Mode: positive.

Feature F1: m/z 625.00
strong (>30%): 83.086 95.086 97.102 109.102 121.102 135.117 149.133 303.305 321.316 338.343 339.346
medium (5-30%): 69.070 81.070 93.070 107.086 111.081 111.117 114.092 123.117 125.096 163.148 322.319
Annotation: Reads as siloxane background ion. This scan alone may not settle the call. Confidence 0.93. Elutes at 761 s.

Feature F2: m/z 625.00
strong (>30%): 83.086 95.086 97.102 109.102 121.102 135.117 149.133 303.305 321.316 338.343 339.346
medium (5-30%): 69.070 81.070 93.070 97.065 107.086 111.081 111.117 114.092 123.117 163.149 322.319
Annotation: Reads as siloxane background ion. This scan alone may not settle the call. Confidence 0.93. Elutes at 762 s.

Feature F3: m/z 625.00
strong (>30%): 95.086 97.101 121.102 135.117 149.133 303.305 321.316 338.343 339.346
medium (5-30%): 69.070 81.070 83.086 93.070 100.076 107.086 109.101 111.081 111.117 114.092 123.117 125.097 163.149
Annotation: Reads as siloxane background ion. This scan alone may not settle the call. Confidence 0.93. Elutes at 762 s.

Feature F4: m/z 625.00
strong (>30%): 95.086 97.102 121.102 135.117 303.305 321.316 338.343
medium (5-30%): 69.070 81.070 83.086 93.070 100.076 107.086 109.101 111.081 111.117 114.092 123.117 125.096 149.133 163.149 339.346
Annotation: Reads as siloxane background ion. This scan alone may not settle the call. Confidence 0.93. Elutes at 762 s.

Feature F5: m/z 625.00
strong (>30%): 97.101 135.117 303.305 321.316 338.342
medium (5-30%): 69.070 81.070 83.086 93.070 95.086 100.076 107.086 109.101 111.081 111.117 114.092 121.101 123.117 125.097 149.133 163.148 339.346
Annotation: Reads as siloxane background ion. This scan alone may not settle the call. Confidence 0.93. Elutes at 762 s.

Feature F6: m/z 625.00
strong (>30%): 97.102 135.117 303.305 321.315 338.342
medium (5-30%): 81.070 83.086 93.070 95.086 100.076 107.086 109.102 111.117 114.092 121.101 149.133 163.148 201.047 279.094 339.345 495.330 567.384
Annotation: Reads as siloxane background ion. This scan alone may not settle the call. Confidence 0.93. Elutes at 763 s.

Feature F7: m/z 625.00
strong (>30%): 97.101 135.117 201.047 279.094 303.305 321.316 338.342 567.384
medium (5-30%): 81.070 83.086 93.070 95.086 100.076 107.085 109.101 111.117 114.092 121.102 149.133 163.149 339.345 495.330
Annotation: Reads as siloxane background ion. This scan alone may not settle the call. Confidence 0.93. Elutes at 763 s.

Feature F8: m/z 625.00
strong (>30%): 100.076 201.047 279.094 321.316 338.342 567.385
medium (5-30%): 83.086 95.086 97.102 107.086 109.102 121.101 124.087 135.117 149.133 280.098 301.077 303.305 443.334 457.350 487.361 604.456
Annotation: Reads as siloxane background ion. This scan alone may not settle the call. Confidence 0.93. Elutes at 763 s.

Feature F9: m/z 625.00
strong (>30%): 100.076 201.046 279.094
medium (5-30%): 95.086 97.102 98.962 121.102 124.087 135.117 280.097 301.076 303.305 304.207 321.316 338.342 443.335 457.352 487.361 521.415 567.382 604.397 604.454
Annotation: Reads as siloxane background ion. This scan alone may not settle the call. Confidence 0.93. Elutes at 764 s.

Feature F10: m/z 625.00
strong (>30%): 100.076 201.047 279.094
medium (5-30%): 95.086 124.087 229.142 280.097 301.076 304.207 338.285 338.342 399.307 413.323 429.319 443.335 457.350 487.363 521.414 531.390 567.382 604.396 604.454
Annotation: Reads as siloxane background ion. This scan alone may not settle the call. Confidence 0.93. Elutes at 764 s.

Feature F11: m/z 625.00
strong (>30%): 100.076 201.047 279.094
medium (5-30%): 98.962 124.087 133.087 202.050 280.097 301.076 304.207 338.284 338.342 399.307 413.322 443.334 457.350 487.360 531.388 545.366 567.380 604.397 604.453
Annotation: Reads as siloxane background ion. This scan alone may not settle the call. Confidence 0.93. Elutes at 764 s.

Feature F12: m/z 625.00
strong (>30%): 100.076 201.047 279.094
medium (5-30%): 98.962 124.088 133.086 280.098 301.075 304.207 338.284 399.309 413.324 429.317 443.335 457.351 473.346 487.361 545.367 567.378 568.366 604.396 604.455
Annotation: Reads as siloxane background ion. This scan alone may not settle the call. Confidence 0.93. Elutes at 764 s.

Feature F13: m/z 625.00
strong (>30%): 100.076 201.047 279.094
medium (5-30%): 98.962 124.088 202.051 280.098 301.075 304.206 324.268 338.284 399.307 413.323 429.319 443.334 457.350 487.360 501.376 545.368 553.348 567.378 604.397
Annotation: Reads as siloxane background ion. This scan alone may not settle the call. Confidence 0.93. Elutes at 765 s.

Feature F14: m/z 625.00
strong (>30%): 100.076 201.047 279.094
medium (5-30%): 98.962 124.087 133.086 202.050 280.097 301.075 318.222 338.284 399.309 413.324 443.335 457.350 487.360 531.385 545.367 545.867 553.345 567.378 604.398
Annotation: Reads as siloxane background ion. This scan alone may not settle the call. Confidence 0.93. Elutes at 765 s.

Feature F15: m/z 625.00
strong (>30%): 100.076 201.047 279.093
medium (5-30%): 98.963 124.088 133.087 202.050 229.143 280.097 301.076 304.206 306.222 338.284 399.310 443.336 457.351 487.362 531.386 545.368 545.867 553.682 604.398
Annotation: Reads as siloxane background ion. This scan alone may not settle the call. Confidence 0.93. Elutes at 765 s.

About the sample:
Source given for the study: cover crops
Study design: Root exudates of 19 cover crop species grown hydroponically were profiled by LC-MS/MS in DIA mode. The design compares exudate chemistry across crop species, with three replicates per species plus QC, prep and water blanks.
Setting: hydroponic
Material: root exudate
Method: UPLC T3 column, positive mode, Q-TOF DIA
Project: CoverCrop RootExudates LCMS/MS DIA
Tags: cover crops, root exudates
Repository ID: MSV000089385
